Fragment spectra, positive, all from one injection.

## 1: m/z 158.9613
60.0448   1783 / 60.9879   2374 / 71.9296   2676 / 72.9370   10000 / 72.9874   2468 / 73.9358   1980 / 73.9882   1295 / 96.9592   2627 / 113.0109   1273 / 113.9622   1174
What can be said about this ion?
Reads as inorganic or metal-containing ion. Estimated probability 0.65. tR 40 s.

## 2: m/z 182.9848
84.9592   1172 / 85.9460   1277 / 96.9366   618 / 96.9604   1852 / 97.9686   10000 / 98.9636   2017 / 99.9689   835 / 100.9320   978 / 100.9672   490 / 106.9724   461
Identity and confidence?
Reads as inorganic or metal-containing ion. Estimated probability 0.80. tR 43 s.

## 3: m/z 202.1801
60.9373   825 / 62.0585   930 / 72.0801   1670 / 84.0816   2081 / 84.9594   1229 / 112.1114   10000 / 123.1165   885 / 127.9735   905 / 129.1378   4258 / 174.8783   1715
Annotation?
C11H24NO2+; most likely C11H23NO2 as [M+H]+. No structure assigned. Estimated probability 0.72. tR 43 s.
Peak formulas, by exact mass: 72.0801 = C4H10N+ | 84.0816 = C5H10N+ | 112.1114 = C7H14N+ | 123.1165 = C9H15+

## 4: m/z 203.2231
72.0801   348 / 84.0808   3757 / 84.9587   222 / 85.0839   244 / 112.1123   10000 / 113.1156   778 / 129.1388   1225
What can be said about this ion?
Likely Spermine, NCCCNCCCCNCCCN (C10H26N4, [M+H]+). Much of the strong signal is not assigned to this ion. tR 46 s.

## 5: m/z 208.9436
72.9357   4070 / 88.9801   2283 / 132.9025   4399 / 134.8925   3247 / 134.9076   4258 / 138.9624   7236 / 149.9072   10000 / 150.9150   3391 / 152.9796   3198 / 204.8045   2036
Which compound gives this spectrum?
Reads as inorganic or metal-containing ion. Estimated probability 0.65. tR 46 s.

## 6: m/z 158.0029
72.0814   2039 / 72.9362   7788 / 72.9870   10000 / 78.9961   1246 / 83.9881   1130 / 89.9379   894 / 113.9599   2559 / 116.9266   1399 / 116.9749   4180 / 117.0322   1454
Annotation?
Reads as inorganic or metal-containing ion. Estimated probability 0.80. tR 49 s.

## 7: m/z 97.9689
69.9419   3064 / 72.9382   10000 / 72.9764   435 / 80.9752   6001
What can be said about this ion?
Reads as inorganic or metal-containing ion. A better scan would help confirm this. Estimated probability 0.78. tR 51 s.

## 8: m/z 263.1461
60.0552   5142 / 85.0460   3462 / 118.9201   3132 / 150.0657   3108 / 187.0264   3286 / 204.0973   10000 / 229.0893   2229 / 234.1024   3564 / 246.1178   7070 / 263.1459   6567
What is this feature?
Tentatively Streptidine, NC(N)=NC1C(O)C(O)C(O)C(N=C(N)N)C1O (C8H18N6O4, [M+H]+). tR 51 s.

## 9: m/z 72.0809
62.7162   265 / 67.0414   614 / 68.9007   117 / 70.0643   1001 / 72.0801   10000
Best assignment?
Composition C4H10N+; not identified further. Possibly formed in the source. tR 52 s.

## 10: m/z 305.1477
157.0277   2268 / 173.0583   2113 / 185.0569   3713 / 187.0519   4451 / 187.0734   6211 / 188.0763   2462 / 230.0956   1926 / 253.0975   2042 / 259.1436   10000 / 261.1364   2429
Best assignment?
Precursor loses CH2O2 to 259.1436. tR 52 s.

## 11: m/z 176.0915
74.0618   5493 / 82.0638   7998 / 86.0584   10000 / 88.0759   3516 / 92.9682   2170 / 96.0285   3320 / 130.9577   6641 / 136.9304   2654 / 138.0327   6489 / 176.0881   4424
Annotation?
C7H14NO4+; most likely C7H13NO4 as [M+H]+. No structure assigned. tR 54 s.

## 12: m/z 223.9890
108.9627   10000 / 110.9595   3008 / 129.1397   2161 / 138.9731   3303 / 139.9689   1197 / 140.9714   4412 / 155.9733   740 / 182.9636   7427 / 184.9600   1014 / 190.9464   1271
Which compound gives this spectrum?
Reads as inorganic or metal-containing ion. Estimated probability 0.80. tR 54 s.

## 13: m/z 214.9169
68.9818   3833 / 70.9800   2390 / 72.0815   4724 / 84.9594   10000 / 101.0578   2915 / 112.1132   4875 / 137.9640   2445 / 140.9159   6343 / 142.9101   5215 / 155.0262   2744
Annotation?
Reads as inorganic or metal-containing ion. A better scan would help confirm this. Estimated probability 0.68. tR 54 s.

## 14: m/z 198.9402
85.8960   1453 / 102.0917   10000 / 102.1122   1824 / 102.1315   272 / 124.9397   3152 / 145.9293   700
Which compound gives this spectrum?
Precursor loses C2H2O3 to 124.9397. tR 57 s.

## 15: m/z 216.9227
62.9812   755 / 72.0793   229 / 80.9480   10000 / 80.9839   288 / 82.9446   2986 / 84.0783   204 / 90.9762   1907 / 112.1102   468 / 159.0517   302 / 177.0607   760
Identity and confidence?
Reads as salt cluster ion (C2O2ClF3Na3+). Estimated probability 0.97. tR 59 s.

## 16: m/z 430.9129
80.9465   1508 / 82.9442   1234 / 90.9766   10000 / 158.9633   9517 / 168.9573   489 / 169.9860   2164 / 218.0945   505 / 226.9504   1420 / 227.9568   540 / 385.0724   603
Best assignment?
Reads as salt cluster ion (C6H6O12Na7+). Estimated probability 0.84. tR 60 s.

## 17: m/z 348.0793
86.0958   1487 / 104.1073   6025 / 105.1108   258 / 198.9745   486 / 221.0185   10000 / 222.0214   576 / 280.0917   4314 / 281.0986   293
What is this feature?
Formula candidates: C13H15N3NaO7+, score 0.10. Small ions: 104.1073 C5H14NO+, 86.0958 C5H12N+. Commonly read as 104.1073 (choline), though other structures fit. tR 60 s.

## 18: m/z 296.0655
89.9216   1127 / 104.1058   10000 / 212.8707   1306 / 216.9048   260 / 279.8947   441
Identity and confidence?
Composition C8H20KNO6P+; not identified further. A better scan would help confirm this. tR 62 s.

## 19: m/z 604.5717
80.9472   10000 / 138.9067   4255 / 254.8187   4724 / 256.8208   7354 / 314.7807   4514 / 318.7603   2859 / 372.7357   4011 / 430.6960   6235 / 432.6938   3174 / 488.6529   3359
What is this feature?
Reads as inorganic or metal-containing ion. Estimated probability 0.65. tR 70 s.

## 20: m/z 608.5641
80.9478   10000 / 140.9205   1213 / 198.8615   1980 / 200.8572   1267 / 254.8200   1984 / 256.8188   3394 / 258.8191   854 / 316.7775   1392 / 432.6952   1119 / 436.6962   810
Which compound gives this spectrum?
Reads as inorganic or metal-containing ion. Estimated probability 0.80. tR 70 s.

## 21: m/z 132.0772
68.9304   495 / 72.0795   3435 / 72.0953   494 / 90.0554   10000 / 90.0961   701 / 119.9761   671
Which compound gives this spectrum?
Tentatively Creatine, CN(CC(=O)O)C(=N)N (C4H9N3O2, [M+H]+). Estimated probability 0.53. tR 71 s.
Peak formulas, by exact mass: 90.0554 = C3H8NO2+
Chance of each structure for C4H9N3O2 [M+H]+: Creatine, CN(CC(=O)O)C(=N)N (53%) | not listed (47%)

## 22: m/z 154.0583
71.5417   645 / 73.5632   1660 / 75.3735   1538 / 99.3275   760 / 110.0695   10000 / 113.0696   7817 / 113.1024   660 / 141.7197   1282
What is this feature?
Best ion formula, uncertain: C4H9N3NaO2+. Much of the strong signal is not assigned to this ion. tR 73 s.

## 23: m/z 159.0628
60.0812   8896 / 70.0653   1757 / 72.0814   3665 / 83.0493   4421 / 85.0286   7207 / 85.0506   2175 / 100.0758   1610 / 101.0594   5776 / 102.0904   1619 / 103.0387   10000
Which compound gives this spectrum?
Small ions: 103.0387 C4H7O3+, 85.0286 C4H5O2+. Commonly read as 85.0286 (the acylcarnitine marker), though other structures fit. tR 75 s.

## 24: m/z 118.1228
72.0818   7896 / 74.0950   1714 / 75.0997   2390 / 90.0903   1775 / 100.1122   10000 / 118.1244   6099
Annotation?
Precursor loses H2O to 100.1122, C2H4 to 90.0903, C2H6O to 72.0818. Small ions: 100.1122 C6H14N+. tR 76 s.

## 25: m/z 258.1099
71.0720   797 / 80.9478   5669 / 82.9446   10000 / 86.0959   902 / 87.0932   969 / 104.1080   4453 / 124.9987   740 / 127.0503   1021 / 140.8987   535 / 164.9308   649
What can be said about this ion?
Composition C8H21NO6P+; not identified further. A better scan would help confirm this. Much of the strong signal is not assigned to this ion. tR 76 s.

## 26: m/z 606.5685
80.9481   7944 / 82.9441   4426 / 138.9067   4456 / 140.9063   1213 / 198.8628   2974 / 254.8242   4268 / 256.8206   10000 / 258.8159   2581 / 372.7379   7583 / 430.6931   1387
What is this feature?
Reads as inorganic or metal-containing ion. Estimated probability 0.80. tR 76 s.

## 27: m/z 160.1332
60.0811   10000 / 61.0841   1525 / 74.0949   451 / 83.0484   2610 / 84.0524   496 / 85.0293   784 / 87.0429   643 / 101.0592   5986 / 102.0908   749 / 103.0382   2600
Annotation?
Tentatively (2-hydroxy-4-oxopentyl)-trimethylazanium, CC(=O)CC(O)C[N+](C)(C)C (C8H18NO2, [M]+). Estimated probability 0.54. tR 78 s.
Peak formulas, by exact mass: 60.0811 = C3H10N+ | 83.0484 = C5H7O+ | 85.0293 = C4H5O2+ | 101.0592 = C5H9O2+ | 102.0908 = C5H12NO+
Chance of each structure: (2-hydroxy-4-oxopentyl)-trimethylazanium, CC(=O)CC(O)C[N+](C)(C)C as [M]+ (54%) | 4-aminovaleric acid betaine, CC(CCC(=O)[O-])[N+](C)(C)C as [M+H]+ (4%) | not listed (42%)

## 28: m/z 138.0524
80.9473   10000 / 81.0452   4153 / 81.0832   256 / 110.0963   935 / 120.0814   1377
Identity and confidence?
Composition C5H9NNaO2+; not identified further. This ion alone may not settle the call. Much of the strong signal is not assigned to this ion. tR 79 s.

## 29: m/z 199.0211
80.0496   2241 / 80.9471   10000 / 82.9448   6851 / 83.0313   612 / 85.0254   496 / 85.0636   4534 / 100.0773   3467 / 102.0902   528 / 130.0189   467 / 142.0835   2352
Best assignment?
Reads as inorganic or metal-containing ion. Estimated probability 0.80. tR 81 s.

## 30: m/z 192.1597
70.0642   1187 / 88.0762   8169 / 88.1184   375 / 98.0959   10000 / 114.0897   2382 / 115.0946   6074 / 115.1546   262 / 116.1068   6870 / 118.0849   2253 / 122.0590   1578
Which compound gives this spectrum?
Tentatively Triisopropanolamine, CC(O)CN(CC(C)O)CC(C)O (C9H21NO3, [M+H]+). Estimated probability 0.69. tR 84 s.
Peak formulas, by exact mass: 70.0642 = C4H8N+ | 88.0762 = C4H10NO+ | 98.0959 = C6H12N+ | 116.1068 = C6H14NO+
Chance of each structure for C9H21NO3 [M+H]+: Triisopropanolamine, CC(O)CN(CC(C)O)CC(C)O (69%) | 1-[3-(2-methoxyethoxy)propylamino]propan-2-ol, COCCOCCCNCC(C)O (5%) | not listed (26%)

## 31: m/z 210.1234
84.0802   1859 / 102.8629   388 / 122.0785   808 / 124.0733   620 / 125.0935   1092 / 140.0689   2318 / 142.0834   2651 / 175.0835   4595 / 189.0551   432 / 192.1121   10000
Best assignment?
C10H16N3O2+; most likely C10H15N3O2 as [M+H]+. No structure assigned. Estimated probability 0.72. tR 84 s.
Peak formulas, by exact mass: 84.0802 = C5H10N+ | 192.1121 = C10H14N3O+

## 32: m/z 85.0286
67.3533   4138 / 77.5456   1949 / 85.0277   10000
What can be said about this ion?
Best ion formula, uncertain: C4H5O2+. Possibly formed in the source. tR 86 s.

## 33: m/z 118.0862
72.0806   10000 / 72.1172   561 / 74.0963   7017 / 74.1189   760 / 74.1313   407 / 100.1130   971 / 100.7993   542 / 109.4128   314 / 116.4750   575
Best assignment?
Composition C5H12NO2+; not identified further. Possibly formed in the source. Estimated probability 1.00. tR 86 s.
Peak formulas, by exact mass: 72.0806 = C4H10N+ | 74.0963 = C4H12N+

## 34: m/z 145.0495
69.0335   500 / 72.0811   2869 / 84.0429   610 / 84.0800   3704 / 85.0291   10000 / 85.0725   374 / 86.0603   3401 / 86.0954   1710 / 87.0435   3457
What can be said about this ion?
Precursor loses C2H4O2 to 85.0291. Small ions: 87.0435 C4H7O2+, 85.0291 C4H5O2+. tR 87 s.

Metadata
Source: Homo sapiens
Instrument: 6540 Q-TOF LC/MS
Sample: time: 16 h; material: MAIT cells (CD161+ TCR Va7.2+), intracellular extract; treatment: anti-CD3/CD28 antibodies
Project: Metabolomics Workbench ST001653 - GNPS Mucosal-Associated-Invariant-T (MAIT) cells stimulated with IL-12/IL-12, anti-CD3/CD28 or both for 16 hours
